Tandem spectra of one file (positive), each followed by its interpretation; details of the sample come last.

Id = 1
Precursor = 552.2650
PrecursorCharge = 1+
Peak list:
58.0322, 4.1%
69.0341, 100.0% (C4H5O+)
87.0445, 19.5% (C4H7O2+)
155.0699, 29.7% (C8H11O3+)
173.0809, 9.3% (C8H13O4+)
206.1732, 3.8%
259.1180, 5.6% (C12H19O6+)
303.3357, 5.6%
510.9853, 4.0%
END
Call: Likely CC(O)CC(=O)OC(C)CC(=O)OC(C)CC(=O)OC(C)CC(=O)OC(C)CC(=O)OC(C)CC(=O)O (C24H38O13, [M+NH4]+). (p = 0.78). Retention time: 4.4 min.
Possible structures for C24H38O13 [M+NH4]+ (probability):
  CC(O)CC(=O)OC(C)CC(=O)OC(C)CC(=O)OC(C)CC(=O)OC(C)CC(=O)OC(C)CC(=O)O, p=78%
  none of these, p=22%

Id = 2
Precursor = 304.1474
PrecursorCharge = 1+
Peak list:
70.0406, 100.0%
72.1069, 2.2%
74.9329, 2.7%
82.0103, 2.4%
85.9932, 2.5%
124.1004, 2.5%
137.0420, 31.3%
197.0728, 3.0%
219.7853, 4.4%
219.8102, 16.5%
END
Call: Formula candidates: C16H22N3OS+, score 0.82. The first would be C16H21N3OS as [M+H]+. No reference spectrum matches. Retention time: 4.9 min.

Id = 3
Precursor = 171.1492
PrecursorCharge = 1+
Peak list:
55.0548, 11.2% (C4H7+)
57.0705, 6.4% (C4H9+)
69.0703, 4.5% (C5H9+)
72.0450, 98.4% (C3H6NO+)
73.0289, 4.2%
83.0860, 30.1% (C6H11+)
86.0969, 2.6%
89.0714, 100.0% (C3H9N2O+)
97.0077, 1.7%
98.0966, 2.9%
100.1120, 3.9%
126.0907, 2.3%
148.9771, 2.1%
171.1498, 83.0% (C9H19N2O+ precursor)
END
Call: Ion C9H19N2O+, likely [M+H]+ of C9H18N2O; structure open. (p = 0.89). Retention time: 4.6 min.
Possible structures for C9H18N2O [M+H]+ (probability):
  3-Cyclohexyl-1,1-dimethylurea, CN(C)C(=O)NC1CCCCC1, p=28%
  none of these, p=72%

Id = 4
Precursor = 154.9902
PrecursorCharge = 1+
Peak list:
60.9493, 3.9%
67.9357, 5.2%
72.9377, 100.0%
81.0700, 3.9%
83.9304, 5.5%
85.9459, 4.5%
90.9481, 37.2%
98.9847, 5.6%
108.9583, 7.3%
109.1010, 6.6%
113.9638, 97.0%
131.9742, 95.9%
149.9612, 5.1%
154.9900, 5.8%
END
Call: Likely inorganic or metal-containing ion. (p = 0.80). Retention time: 5.2 min.

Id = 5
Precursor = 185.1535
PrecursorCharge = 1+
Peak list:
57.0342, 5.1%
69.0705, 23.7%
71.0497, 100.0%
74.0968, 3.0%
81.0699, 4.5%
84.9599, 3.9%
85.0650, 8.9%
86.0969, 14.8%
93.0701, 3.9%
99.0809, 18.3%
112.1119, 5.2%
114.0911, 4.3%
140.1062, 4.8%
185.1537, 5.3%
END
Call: Small ions: 112.1119 C7H14N+, 99.0809 C6H11O+, 85.0650 C5H9O+, 71.0497 C4H7O+, 69.0705 C5H9+. Formula: undetermined. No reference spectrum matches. Retention time: 4.3 min.

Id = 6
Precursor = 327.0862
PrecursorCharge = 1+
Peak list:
80.9482, 6.6%
95.0859, 4.1%
165.0714, 4.3%
224.1413, 11.0%
302.8352, 4.0%
312.0629, 65.2% (C17H12O6+•)
327.0857, 100.0% (C18H15O6+ precursor)
END
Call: Ion C18H15O6+, likely [M+H]+ of C18H14O6; structure open. (p = 0.74). Retention time: 4.9 min.

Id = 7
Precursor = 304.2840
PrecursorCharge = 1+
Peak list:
56.0501, 47.0% (C3H6N+)
57.0705, 49.4% (C4H9+)
58.0658, 44.8% (C3H8N+)
60.0449, 11.9% (C2H6NO+)
71.0860, 44.3% (C5H11+)
74.0606, 62.4% (C3H8NO+)
84.0811, 10.2% (C5H10N+)
85.1015, 14.5% (C6H13+)
86.0603, 13.4% (C4H8NO+)
118.0863, 14.6% (C5H12NO2+)
122.0812, 100.0% (C4H12NO3+)
224.8257, 12.0%
256.2620, 7.4%
304.2842, 85.4% (C17H38NO3+ precursor)
END
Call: Tentatively N,N-bis(2-hydroxyethyl)tridecan-1-amine oxide, CCCCCCCCCCCCC[N+]([O-])(CCO)CCO or a related isomer (C17H37NO3, [M+H]+). (p = 0.51). Retention time: 5.1 min.
Possible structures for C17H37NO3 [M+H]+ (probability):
  N,N-bis(2-hydroxyethyl)tridecan-1-amine oxide, CCCCCCCCCCCCC[N+]([O-])(CCO)CCO, p=51%
  CCCCCCCCCCCC(C)[N+]([O-])(CCO)CCO (in silico), p=3%
  none of these, p=46%

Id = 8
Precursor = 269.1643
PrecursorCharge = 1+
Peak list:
69.0705, 6.0% (C5H9+)
98.0869, 5.0%
109.0567, 5.3%
121.1013, 5.5% (C9H13+)
163.1224, 9.7% (C10H15N2+)
191.1178, 83.7% (C11H15N2O+)
205.1286, 4.6%
241.0958, 22.9%
251.1997, 6.7%
269.1649, 100.0% (C17H21N2O+ precursor)
END
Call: Ion formula probably C17H21N2O+. (p = 0.59). Retention time: 4.6 min.

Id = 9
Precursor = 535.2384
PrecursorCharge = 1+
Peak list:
62.0347, 3.4%
69.0341, 100.0% (C4H5O+)
87.0446, 17.8% (C4H7O2+)
106.9817, 3.8%
155.0699, 13.8% (C8H11O3+)
217.8014, 40.3%
303.3293, 6.2%
469.9922, 3.7%
END
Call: Likely CC(O)CC(=O)OC(C)CC(=O)OC(C)CC(=O)OC(C)CC(=O)OC(C)CC(=O)OC(C)CC(=O)O (C24H38O13, [M+H]+). (p = 0.71). Retention time: 4.4 min.
Possible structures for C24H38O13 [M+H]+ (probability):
  CC(O)CC(=O)OC(C)CC(=O)OC(C)CC(=O)OC(C)CC(=O)OC(C)CC(=O)OC(C)CC(=O)O, p=71%
  none of these, p=29%

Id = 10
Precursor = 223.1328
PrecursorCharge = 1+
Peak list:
57.0705, 84.5% (C4H9+)
81.0704, 19.9% (C6H9+)
91.0577, 5.9%
97.0649, 13.0% (C6H9O+)
123.0816, 6.7%
131.0194, 7.6%
149.0595, 12.7% (C9H9O2+)
159.1167, 11.0% (C12H15+)
163.8388, 7.2%
177.1268, 28.8% (C12H17O+)
199.0798, 6.1%
223.1328, 100.0% (C13H19O3+ precursor)
END
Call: Ion C13H19O3+, likely [M+H]+ of C13H18O3; structure open. (p = 0.89). Retention time: 4.4 min.

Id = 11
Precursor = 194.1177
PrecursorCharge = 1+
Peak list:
58.0658, 21.6% (C3H8N+)
82.9336, 4.6%
107.0498, 5.7% (C7H7O+)
127.8838, 3.4%
135.0441, 82.6% (C8H7O2+)
138.0549, 17.4% (C7H8NO2+)
141.9703, 18.1%
142.9778, 7.1%
147.9566, 3.3%
170.9732, 15.3%
176.1069, 3.7% (C11H14NO+)
194.1173, 100.0% (C11H16NO2+ precursor)
END
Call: Ion C11H16NO2+, likely [M+H]+ of C11H15NO2; structure open. A better scan would help confirm this. (p = 0.85). Retention time: 4.3 min.

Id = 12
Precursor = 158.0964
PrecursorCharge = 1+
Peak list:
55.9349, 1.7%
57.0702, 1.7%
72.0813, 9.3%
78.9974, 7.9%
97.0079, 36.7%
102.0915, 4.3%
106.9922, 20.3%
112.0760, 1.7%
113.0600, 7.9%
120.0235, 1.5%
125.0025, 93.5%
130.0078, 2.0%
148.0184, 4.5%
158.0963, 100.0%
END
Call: Formula: undetermined. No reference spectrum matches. Retention time: 5.2 min.

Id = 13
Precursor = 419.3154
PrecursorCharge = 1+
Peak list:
57.0706, 52.9% (C4H9+)
71.0862, 100.0% (C5H11+)
85.1017, 47.1% (C6H13+)
149.0233, 85.0% (C8H5O3+)
305.6967, 5.9%
END
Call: Ion C26H43O4+, likely [M+H]+ of C26H42O4; structure open. Class: Benzene and substituted derivatives. (p = 0.98). Retention time: 4.8 min.
Possible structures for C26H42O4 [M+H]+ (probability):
  Diisononyl phthalate, CC(C)CCCCCCOC(=O)c1ccccc1C(=O)OCCCCCCC(C)C, p=30%
  Bis(3,5,5-trimethylhexyl) phthalate, CC(CCOC(=O)c1ccccc1C(=O)OCCC(C)CC(C)(C)C)CC(C)(C)C, p=5%
  bis(2,4-dimethylheptyl) benzene-1,2-dicarboxylate, CCCC(C)CC(C)COC(=O)c1ccccc1C(=O)OCC(C)CC(C)CCC, p=3%
  none of these, p=62%

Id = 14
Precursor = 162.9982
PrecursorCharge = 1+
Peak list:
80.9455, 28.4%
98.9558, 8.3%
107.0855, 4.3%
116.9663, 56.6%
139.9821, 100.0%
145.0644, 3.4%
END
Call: Likely inorganic or metal-containing ion. (p = 0.80). Retention time: 5.0 min.

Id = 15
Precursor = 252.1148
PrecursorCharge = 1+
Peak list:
58.0294, 100.0% (C2H4NO+)
69.0706, 4.2% (C5H9+)
96.0557, 4.1%
100.1125, 5.7% (C6H14N+)
125.0153, 88.4% (C7H6Cl+)
139.0307, 53.3% (C8H8Cl+)
151.0304, 8.1% (C9H8Cl+)
153.0464, 17.0% (C9H10Cl+)
154.0416, 43.1% (C8H9ClN+)
193.0776, 10.1% (C12H14Cl+)
195.0931, 5.7% (C12H16Cl+)
196.0531, 4.7% (C10H11ClNO+)
218.1227, 37.7%
252.1146, 85.7% (C14H19ClNO+ precursor)
END
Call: Ion C14H19ClNO+, likely [M+H]+ of C14H18ClNO; structure open. (p = 0.85). Retention time: 5.1 min.

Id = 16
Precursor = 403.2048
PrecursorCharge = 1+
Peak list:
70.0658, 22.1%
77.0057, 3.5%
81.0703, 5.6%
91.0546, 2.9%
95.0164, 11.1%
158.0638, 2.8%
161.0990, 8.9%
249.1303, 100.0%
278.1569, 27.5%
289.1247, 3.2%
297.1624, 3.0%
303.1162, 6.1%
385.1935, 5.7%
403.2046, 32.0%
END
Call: Formula candidates: C22H31N2O3S+, score 0.83. The first would be C22H30N2O3S as [M+H]+. Under C22H31N2O3S+: peaks explained: 385.1935 C22H29N2O2S+, 303.1162 C16H19N2O2S+, 278.1569 C16H24NOS+, 249.1303 C15H21OS+, 161.0990 C8H17OS+, 95.0164 C2H7O2S+, 81.0703 C6H9+, 70.0658 C4H8N+. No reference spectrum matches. Retention time: 4.5 min.

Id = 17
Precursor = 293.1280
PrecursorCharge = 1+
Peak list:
70.0404, 7.8%
91.0544, 5.7% (C7H7+)
107.0493, 3.1%
119.0492, 5.4% (C8H7O+)
121.0645, 6.9% (C8H9O+)
130.0651, 100.0% (C9H8N+)
136.0756, 65.0% (C8H10NO+)
145.0760, 2.8%
171.0915, 3.9%
222.0892, 4.5%
225.2780, 6.0%
232.2126, 2.9%
236.1066, 25.9% (C16H14NO+)
248.1060, 7.6%
END
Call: Ion formula probably C18H17N2O2+. May be an in-source fragment. (p = 0.69). Retention time: 4.6 min.

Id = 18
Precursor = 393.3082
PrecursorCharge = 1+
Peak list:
84.0266, 5.9%
126.0527, 80.5% (C4H9NNaO2+)
165.9719, 5.9%
220.2652, 34.3%
268.2626, 47.3%
290.2450, 60.4% (C17H33NNaO+)
304.3263, 6.9%
335.3025, 100.0% (C19H40N2NaO+)
385.7389, 6.4%
393.3085, 75.7% (C21H42N2NaO3+ precursor)
END
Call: [M+Na]+ of C21H42N2O3; probably Myristamidopropyl betaine, CCCCCCCCCCCCCC(=O)NCCC[N+](C)(C)CC(=O)[O-] or a near isomer. Class: Carboxylic acids and derivatives. (p = 0.73). Retention time: 5.2 min.
Possible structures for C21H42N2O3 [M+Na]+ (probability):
  Myristamidopropyl betaine, CCCCCCCCCCCCCC(=O)NCCC[N+](C)(C)CC(=O)[O-], p=73%
  none of these, p=27%

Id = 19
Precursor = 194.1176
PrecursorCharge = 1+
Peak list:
58.0658, 37.2% (C3H8N+)
82.9336, 7.0%
85.9687, 5.2%
99.0485, 4.6%
107.0491, 4.8% (C7H7O+)
135.0440, 96.6% (C8H7O2+)
138.0920, 4.8% (C8H12NO+)
141.9704, 21.9%
142.9787, 7.2%
147.9570, 7.2%
149.0600, 5.5% (C9H9O2+)
164.1166, 4.9%
170.9729, 21.2%
194.1175, 100.0% (C11H16NO2+ precursor)
END
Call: Composition C11H16NO2+; not identified further. A better scan would help confirm this. (p = 0.98). Retention time: 4.8 min.

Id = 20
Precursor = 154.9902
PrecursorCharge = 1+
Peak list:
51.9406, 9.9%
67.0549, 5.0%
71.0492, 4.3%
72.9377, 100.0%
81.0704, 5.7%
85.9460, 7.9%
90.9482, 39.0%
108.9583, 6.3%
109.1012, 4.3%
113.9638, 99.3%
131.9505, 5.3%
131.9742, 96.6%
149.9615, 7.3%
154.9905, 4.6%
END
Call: Likely inorganic or metal-containing ion. (p = 0.80). Retention time: 4.3 min.

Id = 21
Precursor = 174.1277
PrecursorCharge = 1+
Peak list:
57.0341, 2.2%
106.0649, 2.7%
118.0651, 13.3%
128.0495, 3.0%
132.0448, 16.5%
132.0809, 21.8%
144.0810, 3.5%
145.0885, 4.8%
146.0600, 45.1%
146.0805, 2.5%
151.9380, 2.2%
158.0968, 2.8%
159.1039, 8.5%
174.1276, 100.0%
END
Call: Ion C12H16N+, likely [M+H]+ of C12H15N; structure open. Retention time: 4.4 min.

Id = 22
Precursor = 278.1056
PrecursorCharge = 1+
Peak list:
70.0406, 100.0%
96.0499, 3.7%
125.0150, 15.4% (C7H6Cl+)
162.8574, 3.5%
222.1234, 35.9%
224.8214, 9.7%
278.1039, 7.6% (C14H17ClN3O+ precursor)
END
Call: Ion C14H17ClN3O+, likely [M+H]+ of C14H16ClN3O; structure open. (p = 0.74). Retention time: 4.4 min.

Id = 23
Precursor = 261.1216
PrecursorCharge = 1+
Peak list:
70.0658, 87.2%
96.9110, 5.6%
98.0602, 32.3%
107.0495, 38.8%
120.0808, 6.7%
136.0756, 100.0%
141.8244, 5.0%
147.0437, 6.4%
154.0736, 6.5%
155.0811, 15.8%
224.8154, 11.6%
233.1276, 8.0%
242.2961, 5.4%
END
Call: Small ions: 136.0756 C8H10NO+, 120.0808 C8H10N+, 107.0495 C7H7O+, 98.0602 C5H8NO+. Formula: undetermined. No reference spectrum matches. Retention time: 5.0 min.

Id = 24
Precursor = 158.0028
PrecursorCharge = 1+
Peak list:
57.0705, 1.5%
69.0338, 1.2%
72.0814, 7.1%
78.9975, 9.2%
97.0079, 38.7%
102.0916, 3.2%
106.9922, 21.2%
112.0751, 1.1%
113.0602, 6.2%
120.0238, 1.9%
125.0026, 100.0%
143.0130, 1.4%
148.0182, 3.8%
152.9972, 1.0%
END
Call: Formula: undetermined. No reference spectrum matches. Retention time: 5.0 min.

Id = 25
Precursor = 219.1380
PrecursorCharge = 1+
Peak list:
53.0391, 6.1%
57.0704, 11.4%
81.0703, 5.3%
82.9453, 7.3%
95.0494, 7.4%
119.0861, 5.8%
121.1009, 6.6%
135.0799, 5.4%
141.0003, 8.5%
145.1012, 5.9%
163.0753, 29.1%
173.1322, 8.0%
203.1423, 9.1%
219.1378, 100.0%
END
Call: Neutral losses: CH2O2 to 173.1322, C4H8 to 163.0753. Small ions: 173.1322 C13H17+, 145.1012 C11H13+, 121.1009 C9H13+, 119.0861 C9H11+, 95.0494 C6H7O+, 81.0703 C6H9+, 57.0704 C4H9+, 53.0391 C4H5+. Formula: undetermined. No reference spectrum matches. Retention time: 4.7 min.

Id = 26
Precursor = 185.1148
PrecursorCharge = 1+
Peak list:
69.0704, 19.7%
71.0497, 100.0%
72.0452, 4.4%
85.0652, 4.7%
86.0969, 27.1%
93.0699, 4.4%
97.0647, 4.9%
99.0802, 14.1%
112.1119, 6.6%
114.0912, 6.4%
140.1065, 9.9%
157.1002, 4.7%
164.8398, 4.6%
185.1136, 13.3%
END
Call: Small ions: 114.0912 C6H12NO+, 112.1119 C7H14N+. Formula: undetermined. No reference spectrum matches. Retention time: 4.4 min.

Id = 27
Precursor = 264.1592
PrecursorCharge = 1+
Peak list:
71.0862, 10.7% (C5H11+)
99.0806, 4.6% (C6H11O+)
103.0539, 3.6%
120.0808, 100.0% (C8H10N+)
166.0862, 39.4% (C9H12NO2+)
224.8254, 8.3%
END
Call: Tentatively 2-(4-methylpentanoylamino)-3-phenylpropanoic acid, CC(C)CCC(=O)NC(Cc1ccccc1)C(=O)O or a related isomer (C15H21NO3, [M+H]+). Class: Carboxylic acids and derivatives. (p = 0.51). Retention time: 4.3 min.
Possible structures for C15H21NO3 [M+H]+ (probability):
  Phe-C6:0, CCCCCC(=O)NC(Cc1ccccc1)C(=O)O, p=10%
  2-(4-methylpentanoylamino)-3-phenylpropanoic acid, CC(C)CCC(=O)NC(Cc1ccccc1)C(=O)O, p=7%
  none of these, p=83%

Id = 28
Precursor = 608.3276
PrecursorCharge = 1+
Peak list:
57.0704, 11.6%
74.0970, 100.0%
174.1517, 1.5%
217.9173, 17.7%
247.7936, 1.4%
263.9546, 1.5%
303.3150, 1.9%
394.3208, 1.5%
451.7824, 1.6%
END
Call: Small ions: 74.0970 C4H12N+, 57.0704 C4H9+. Formula: undetermined. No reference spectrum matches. Retention time: 4.4 min.

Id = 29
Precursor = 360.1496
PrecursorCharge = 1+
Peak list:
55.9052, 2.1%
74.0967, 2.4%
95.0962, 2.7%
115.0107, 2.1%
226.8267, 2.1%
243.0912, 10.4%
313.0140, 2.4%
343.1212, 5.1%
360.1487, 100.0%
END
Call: Ion formula probably C25H18N3+. A better scan would help confirm this. Retention time: 4.3 min.

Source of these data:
Organism or sample type: Escherichia coli
Instrument: Q Exactive HF
Preparation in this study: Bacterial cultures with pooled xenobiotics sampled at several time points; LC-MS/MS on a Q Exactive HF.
Time: time point 4
Method: Q Exactive HF
Data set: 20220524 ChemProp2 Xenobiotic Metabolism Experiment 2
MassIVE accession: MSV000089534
